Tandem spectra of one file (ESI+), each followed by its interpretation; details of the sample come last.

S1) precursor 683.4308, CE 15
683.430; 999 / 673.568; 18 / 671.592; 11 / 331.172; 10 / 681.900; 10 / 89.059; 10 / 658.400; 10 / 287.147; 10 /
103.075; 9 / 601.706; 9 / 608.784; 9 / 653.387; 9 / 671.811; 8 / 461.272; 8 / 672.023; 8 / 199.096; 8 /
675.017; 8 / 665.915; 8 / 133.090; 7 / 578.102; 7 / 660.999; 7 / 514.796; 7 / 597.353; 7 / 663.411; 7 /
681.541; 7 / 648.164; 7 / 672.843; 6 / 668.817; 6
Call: Composition C35H64NaO11+; not identified further. Another ion of the same compound would help confirm this. Retention time: 557 s.

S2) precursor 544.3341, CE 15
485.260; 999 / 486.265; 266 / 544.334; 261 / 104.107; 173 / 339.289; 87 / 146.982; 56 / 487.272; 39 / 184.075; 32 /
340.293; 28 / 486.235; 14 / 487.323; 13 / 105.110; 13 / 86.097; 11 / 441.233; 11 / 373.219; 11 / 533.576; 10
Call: Composition C26H52NNaO7P+; not identified further. Another ion of the same compound would help confirm this. Retention time: 543 s.

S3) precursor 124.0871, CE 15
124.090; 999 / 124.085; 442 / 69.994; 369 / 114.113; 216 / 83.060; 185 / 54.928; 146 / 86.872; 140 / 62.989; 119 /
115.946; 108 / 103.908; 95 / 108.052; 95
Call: Composition C6H10N3+; not identified further. This scan alone may not settle the call. Retention time: 784 s.

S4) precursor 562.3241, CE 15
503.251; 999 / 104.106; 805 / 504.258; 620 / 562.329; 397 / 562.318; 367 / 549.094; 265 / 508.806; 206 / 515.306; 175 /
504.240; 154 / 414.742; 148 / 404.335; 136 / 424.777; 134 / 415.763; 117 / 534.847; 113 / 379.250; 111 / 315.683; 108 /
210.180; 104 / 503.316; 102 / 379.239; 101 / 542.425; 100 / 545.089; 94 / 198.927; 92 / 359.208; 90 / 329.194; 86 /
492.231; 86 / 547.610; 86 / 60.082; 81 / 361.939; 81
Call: Tentative composition C26H54KNO7P+. This scan alone may not settle the call. Retention time: 574 s.

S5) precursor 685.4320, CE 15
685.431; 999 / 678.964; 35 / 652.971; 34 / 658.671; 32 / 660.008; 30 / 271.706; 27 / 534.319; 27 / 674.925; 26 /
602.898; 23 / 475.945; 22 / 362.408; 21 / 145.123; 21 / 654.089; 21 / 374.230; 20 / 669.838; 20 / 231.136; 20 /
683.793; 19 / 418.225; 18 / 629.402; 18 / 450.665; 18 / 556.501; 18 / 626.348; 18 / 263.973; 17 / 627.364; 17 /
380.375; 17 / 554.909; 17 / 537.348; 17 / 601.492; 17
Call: Composition C42H63NaO4P+; not identified further. Another ion of the same compound would help confirm this. The spectrum may be mixed. Retention time: 702 s.

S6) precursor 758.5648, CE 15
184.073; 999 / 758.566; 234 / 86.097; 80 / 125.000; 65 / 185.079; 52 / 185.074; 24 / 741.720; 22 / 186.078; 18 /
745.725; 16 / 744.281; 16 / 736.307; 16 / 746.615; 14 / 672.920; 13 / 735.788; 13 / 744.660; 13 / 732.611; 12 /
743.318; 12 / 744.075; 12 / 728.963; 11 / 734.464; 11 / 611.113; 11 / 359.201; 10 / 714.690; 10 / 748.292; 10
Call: Lipid PC 34:2 (C42H80NO8P, [M+H]+); chains and positions are not fixed. This scan alone may not settle the call. Confidence 0.92. The spectrum may be mixed. Retention time: 624 s.
Fragment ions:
  758.566 = precursor
  184.073 = C5H15NO4P+
  125.000 = C2H6O4P+
  86.097 = C5H12N+

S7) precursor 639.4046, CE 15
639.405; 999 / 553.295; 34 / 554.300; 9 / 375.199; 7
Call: Tentative composition C33H60NaO10+. This scan alone may not settle the call. Confidence 0.70. Retention time: 555 s.
Fragment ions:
  639.405 = precursor
  553.295 = C27H46NaO10+ (C6H14 lost)
  375.199 = C16H32NaO8+

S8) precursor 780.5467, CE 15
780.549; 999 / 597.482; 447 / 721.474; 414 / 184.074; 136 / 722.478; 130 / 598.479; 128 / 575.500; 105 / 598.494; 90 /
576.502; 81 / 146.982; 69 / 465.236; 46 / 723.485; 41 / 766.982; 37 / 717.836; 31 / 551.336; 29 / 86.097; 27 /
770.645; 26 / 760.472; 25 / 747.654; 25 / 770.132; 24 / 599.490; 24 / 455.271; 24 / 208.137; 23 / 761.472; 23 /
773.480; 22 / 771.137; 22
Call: Tentatively the lipid PC 34:2 (C42H80NO8P, [M+Na]+). Confidence 0.58. The spectrum may be mixed. Retention time: 627 s.
Fragment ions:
  780.549 = precursor
  721.474 = C39H71NaO8P+ (C3H9N lost)
  576.502 = C36H66NO4+
  465.236 = C23H39NaO6P+
  146.982 = C2H5NaO4P+
  86.097 = C5H12N+

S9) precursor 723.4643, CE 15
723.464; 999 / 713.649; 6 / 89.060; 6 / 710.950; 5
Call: Reads as multiply charged ion. Another ion of the same compound would help confirm this. Confidence 0.90. The spectrum may be mixed. Retention time: 548 s.

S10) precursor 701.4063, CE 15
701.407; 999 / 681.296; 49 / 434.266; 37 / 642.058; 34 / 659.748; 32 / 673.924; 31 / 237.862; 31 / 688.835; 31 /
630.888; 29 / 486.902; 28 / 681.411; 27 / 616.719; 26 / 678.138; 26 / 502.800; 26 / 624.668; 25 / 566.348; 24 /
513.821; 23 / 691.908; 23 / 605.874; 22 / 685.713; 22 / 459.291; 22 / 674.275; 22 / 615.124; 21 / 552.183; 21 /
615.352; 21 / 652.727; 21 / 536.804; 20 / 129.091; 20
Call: Tentative composition C42H63KO4P+. Another ion of the same compound would help confirm this. The spectrum may be mixed. Retention time: 705 s.

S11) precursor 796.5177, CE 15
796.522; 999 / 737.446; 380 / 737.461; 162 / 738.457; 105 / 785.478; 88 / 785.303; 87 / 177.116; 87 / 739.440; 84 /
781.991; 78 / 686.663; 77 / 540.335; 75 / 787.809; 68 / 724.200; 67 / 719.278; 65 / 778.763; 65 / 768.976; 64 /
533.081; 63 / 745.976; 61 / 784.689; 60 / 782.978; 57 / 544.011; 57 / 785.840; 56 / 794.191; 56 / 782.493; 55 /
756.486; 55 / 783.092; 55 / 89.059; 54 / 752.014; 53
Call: Tentative composition C42H80KNO8P+. Another ion of the same compound would help confirm this. The spectrum may be mixed. Retention time: 631 s.

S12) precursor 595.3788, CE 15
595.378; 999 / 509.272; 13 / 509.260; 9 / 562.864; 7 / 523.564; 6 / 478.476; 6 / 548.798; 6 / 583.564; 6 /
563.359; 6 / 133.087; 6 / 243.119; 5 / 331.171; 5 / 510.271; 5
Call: Tentative composition C31H56NaO9+. This scan alone may not settle the call. Retention time: 558 s.

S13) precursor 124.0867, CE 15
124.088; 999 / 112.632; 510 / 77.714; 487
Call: Composition C6H10N3+; not identified further. This scan alone may not settle the call. Retention time: 745 s.

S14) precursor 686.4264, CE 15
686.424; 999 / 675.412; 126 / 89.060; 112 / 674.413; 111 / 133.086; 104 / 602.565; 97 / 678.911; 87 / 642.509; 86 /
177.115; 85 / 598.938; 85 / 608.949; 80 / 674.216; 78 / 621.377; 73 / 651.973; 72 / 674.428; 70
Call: Reads as multiply charged ion. Another ion of the same compound would help confirm this. Confidence 0.90. The spectrum may be mixed. Retention time: 583 s.

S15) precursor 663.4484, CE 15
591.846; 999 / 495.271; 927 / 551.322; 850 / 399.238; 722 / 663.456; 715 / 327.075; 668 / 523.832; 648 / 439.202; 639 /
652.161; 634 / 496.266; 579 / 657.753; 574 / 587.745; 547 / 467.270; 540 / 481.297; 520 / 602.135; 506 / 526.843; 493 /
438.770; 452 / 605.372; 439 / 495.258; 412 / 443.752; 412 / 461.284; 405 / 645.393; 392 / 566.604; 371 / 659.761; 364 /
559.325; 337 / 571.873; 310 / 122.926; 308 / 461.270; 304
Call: Composition C42H64O4P+; not identified further. This scan alone may not settle the call. Some main peaks are unassigned, so the spectrum may be mixed. The spectrum may be mixed. Retention time: 709 s.

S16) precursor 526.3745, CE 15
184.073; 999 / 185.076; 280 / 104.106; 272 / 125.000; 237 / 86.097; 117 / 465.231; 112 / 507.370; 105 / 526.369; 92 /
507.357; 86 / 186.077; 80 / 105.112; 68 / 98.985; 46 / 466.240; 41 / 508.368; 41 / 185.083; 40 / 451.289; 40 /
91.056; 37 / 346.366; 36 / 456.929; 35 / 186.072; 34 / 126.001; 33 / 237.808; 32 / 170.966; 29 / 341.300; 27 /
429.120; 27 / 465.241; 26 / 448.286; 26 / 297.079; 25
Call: Tentative composition C26H55NO7P+. The selected precursor is its M+2 isotope peak. Confidence 0.75. Retention time: 575 s.

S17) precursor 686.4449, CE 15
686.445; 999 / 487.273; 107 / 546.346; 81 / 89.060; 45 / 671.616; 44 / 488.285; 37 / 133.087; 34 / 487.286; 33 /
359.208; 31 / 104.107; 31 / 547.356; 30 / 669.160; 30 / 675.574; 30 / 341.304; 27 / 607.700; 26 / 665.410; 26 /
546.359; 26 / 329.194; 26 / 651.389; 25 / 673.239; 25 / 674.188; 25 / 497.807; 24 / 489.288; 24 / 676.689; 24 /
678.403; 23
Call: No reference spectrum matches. No confident formula. The spectrum may be mixed. Retention time: 570 s.

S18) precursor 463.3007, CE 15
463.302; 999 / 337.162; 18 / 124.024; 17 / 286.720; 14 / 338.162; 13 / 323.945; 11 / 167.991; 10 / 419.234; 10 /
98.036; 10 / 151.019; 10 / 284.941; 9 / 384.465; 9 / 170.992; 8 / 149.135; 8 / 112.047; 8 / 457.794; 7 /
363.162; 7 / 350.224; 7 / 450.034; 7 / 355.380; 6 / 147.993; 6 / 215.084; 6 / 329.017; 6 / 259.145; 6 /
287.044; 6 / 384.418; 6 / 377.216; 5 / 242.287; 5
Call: Composition C25H44NaO6+; not identified further. This scan alone may not settle the call. Retention time: 563 s.

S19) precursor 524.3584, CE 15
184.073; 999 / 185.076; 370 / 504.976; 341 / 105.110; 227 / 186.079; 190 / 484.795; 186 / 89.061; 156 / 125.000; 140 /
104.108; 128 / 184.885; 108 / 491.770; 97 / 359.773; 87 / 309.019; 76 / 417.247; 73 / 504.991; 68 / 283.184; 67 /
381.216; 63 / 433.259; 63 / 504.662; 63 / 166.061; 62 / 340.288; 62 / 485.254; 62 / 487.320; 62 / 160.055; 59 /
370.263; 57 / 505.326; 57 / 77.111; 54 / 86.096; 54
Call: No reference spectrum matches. No confident formula. Retention time: 545 s.

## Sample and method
Instrument: Waters SYNAPT G2-S
